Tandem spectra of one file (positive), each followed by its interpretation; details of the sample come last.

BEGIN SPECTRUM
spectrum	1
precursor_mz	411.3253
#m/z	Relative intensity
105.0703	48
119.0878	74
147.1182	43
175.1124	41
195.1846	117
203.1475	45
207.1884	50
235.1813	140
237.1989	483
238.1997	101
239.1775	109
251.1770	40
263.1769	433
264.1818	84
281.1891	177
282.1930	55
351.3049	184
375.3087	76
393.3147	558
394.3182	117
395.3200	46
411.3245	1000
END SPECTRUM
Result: Mass differences fit H2O to 393.3147, C2H4O2 to 351.3049. Likely formula C23H42N2O4 ([M+H]+, ion C23H43N2O4+). RT = 483 s

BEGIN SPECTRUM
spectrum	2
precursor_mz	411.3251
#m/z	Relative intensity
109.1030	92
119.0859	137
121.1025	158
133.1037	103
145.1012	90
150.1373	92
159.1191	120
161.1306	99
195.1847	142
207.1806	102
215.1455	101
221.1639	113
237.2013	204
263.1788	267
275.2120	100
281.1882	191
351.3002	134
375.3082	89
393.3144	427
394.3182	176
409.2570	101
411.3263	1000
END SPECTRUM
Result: Mass differences fit H2O to 393.3144, C2H4O2 to 351.3002. Likely formula C23H42N2O4 ([M+H]+, ion C23H43N2O4+). A better scan would help confirm this. RT = 488 s

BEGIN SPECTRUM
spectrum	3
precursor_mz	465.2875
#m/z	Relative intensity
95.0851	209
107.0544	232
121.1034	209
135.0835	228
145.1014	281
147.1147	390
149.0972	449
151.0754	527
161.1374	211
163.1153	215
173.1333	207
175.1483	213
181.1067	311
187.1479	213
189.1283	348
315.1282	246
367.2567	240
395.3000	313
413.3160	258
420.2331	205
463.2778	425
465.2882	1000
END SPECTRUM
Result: Ion formula probably C26H41O7+. RT = 479 s

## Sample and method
Listed for the study as a whole: Homo sapiens, Rattus norvegicus
Acquired on: maXis
Preparation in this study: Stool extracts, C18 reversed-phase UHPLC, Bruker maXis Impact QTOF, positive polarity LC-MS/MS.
Material: stool
Method: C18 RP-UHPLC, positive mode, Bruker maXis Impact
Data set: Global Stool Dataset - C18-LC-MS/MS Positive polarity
